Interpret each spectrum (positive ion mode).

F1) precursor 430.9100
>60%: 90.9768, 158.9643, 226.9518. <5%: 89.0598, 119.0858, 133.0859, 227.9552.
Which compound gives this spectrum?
Likely inorganic or metal-containing ion. Retention 442 s.

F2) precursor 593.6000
>60%: 310.3093 [C20H40NO+]. 25-60%: 309.3261 [C20H41N2+], 327.3365 [C20H43N2O+]. 5-25%: 311.3134. <5%: 64.9777, 184.8893, 328.3410.
Which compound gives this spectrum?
Likely CCCCCCCCCCCCCCCCCC(=O)NCCNC(=O)CCCCCCCCCCCCCCCCC or a close isomer (C38H76N2O2, [M+H]+). Class: Fatty Acyls. Retention 434 s.
Ranked candidates for C38H76N2O2 [M+H]+: CCCCCCCCCCCCCCCCCC(=O)NCCNC(=O)CCCCCCCCCCCCCCCCC, p=75% | something else, p=25%

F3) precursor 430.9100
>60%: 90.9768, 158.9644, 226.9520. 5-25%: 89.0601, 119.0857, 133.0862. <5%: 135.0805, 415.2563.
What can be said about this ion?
Likely inorganic or metal-containing ion. Retention 415 s.

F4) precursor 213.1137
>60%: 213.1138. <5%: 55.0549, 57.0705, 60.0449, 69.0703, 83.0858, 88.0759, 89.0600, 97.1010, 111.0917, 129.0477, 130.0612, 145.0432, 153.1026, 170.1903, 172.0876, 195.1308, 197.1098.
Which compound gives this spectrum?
Best ion formula, uncertain: C12H13N4+. Another ion of the same compound would help confirm this. Retention 446 s.

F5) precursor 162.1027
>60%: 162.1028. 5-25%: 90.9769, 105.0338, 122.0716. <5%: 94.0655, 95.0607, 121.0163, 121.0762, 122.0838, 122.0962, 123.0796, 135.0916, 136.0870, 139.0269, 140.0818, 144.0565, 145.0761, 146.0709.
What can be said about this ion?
Likely formula C9H11N3 ([M+H]+, ion C9H12N3+). Retention 429 s.

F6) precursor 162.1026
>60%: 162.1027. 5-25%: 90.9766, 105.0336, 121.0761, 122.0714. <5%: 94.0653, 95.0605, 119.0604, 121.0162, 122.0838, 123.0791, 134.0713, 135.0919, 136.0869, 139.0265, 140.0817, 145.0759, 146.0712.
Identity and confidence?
Ion formula C9H12N3+; adduct and structure open. Retention 440 s.

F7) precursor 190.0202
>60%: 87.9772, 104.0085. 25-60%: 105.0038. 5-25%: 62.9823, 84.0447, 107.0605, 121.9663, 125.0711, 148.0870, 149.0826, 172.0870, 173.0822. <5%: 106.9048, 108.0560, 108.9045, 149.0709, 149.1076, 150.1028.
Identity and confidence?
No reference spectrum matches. No formula scored well. Retention 430 s.

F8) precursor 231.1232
>60%: 231.1235 [C12H15N4O+ (precursor)]. 25-60%: 87.9772, 104.0084, 149.0713 [C8H9N2O+], 150.0663 [C7H8N3O+], 162.9980, 190.0972 [C10H12N3O+]. 5-25%: 83.0607 [C4H7N2+], 90.9768, 105.0039, 107.0605 [C6H7N2+], 121.9726, 148.0871 [C8H10N3+], 165.9628, 184.8885, 189.1138 [C10H13N4+]. <5%: 124.0866 [C6H10N3+], 147.0140.
Which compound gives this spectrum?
Ion formula C12H15N4O+; adduct and structure open. This scan alone may not settle the call. Retention 446 s.

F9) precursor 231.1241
>60%: 231.1235 [C12H15N4O+ (precursor)]. 25-60%: 87.9772, 104.0084, 149.0713 [C8H9N2O+], 150.0663 [C7H8N3O+], 162.9981, 190.0971 [C10H12N3O+]. 5-25%: 83.0606 [C4H7N2+], 90.9768, 105.0038, 107.0608 [C6H7N2+], 121.9728, 148.0871 [C8H10N3+], 165.9627, 189.1138 [C10H13N4+]. <5%: 118.9490, 147.0135, 167.9616.
What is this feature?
Best ion formula, uncertain: C12H15N4O+. The call may need more than this one scan. Retention 425 s.

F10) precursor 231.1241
>60%: 231.1233 [C12H15N4O+ (precursor)]. 25-60%: 104.0085, 149.0715 [C8H9N2O+], 150.0662 [C7H8N3O+], 162.9980, 190.0970 [C10H12N3O+]. 5-25%: 83.0607 [C4H7N2+], 87.9772, 90.9767, 105.0035, 107.0605 [C6H7N2+], 148.0871 [C8H10N3+], 165.9629, 189.1141 [C10H13N4+]. <5%: 121.9723, 147.0141, 167.9618, 190.0581.
Annotation?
Ion formula C12H15N4O+; adduct and structure open. This scan alone may not settle the call. Retention 415 s.

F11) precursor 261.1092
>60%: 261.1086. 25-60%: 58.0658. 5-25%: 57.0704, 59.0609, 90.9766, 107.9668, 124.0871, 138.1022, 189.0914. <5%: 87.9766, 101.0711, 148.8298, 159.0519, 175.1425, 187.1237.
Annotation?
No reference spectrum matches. No formula scored well. Small ions: 138.1022 C7H12N3+, 101.0711 C4H9N2O+, 59.0609 C2H7N2+, 58.0658 C3H8N+, 57.0704 C4H9+. Retention 449 s.

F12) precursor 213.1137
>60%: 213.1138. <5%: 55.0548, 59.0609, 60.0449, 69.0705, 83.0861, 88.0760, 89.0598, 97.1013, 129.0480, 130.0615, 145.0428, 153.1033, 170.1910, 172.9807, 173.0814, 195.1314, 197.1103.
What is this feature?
Best ion formula, uncertain: C12H13N4+. Another ion of the same compound would help confirm this. Retention 429 s.

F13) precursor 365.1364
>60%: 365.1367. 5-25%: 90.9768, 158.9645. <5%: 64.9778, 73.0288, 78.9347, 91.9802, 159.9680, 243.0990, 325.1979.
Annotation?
Best ion formula, uncertain: C20H22NaO5+. Another ion of the same compound would help confirm this. Retention 431 s.

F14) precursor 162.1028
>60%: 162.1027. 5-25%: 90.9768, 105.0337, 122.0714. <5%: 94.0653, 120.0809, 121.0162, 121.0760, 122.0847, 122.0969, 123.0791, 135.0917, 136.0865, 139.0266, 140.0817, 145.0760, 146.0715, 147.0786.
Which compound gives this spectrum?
Likely formula C9H11N3 ([M+H]+, ion C9H12N3+). Retention 419 s.

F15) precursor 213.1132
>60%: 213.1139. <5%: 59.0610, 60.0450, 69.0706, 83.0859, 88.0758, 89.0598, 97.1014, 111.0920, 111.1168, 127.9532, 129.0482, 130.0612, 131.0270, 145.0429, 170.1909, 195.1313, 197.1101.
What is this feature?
Best ion formula, uncertain: C12H13N4+. Another ion of the same compound would help confirm this. Retention 418 s.

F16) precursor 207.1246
>60%: 165.1138 [C8H13N4+]. 25-60%: 166.0978 [C8H12N3O+], 207.1250 [C10H15N4O+ (precursor)]. 5-25%: 81.0426, 83.0606 [C4H7N2+], 124.0872 [C6H10N3+], 148.0871 [C8H10N3+], 149.0710 [C8H9N2O+], 166.1171, 190.0975 [C10H12N3O+]. <5%: 58.0651, 84.0447, 107.0606, 125.0707 [C6H9N2O+], 149.0598, 150.0665, 164.1182, 167.0805.
What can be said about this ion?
Likely formula C10H14N4O ([M+H]+, ion C10H15N4O+). Retention 416 s.

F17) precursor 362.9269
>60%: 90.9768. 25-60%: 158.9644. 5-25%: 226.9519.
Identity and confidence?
Likely inorganic or metal-containing ion. Retention 419 s.

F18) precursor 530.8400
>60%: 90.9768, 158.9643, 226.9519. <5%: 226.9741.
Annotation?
Reads as salt cluster ion (C5H9O12Cl2Na7K+). Retention 443 s.

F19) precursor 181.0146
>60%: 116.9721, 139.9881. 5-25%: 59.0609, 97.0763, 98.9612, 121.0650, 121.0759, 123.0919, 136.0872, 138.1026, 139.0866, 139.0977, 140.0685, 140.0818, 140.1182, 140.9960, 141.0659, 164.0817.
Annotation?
Reads as nickel adduct ion (NiC6H9N3+). Retention 415 s.

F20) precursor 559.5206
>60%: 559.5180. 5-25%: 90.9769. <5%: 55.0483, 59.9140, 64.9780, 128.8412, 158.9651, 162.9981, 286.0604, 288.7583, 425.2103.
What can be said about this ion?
Ion formula C34H68N2NaO2+; adduct and structure open. Another ion of the same compound would help confirm this. Retention 429 s.

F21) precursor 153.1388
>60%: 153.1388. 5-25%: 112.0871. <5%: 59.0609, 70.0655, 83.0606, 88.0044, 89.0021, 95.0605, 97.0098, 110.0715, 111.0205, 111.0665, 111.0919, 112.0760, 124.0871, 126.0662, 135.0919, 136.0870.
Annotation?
Best ion formula, uncertain: C9H17N2+. This scan alone may not settle the call. Retention 431 s.

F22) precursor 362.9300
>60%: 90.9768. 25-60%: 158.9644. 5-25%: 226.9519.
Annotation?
Reads as salt cluster ion (C2H9O10SNa6+). Retention 441 s.

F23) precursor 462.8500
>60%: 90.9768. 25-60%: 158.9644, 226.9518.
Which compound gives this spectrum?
Reads as salt cluster ion (C4H8O10Cl2Na6K+). Retention 440 s.

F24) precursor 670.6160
>60%: 670.6119 [C42H81NNaO3+ (precursor)]. 5-25%: 59.0497 [C3H7O+]. <5%: 57.0343 [C3H5O+], 87.0444 [C4H7O2+], 115.0756 [C6H11O2+], 266.1869, 321.2078, 427.0497.
Best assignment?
A weak lead: Cer 42:2;O2, C42H81NO3, [M+Na]+. Another ion of the same compound would help confirm this. Retention 410 s.

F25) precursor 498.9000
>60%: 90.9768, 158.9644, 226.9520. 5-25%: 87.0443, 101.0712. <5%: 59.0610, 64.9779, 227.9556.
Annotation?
Reads as salt cluster ion (C7H3O10F6Na6+). Retention 427 s.

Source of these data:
Species: Homo sapiens
Instrument: Q Exactive
Study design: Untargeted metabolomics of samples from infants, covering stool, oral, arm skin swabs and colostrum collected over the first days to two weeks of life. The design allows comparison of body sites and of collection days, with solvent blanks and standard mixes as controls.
Run details: time: day 4; method: C18 reverse phase, positive ESI, Q Exactive; material: feces; extract: ethanol-water (9:1)
Accession: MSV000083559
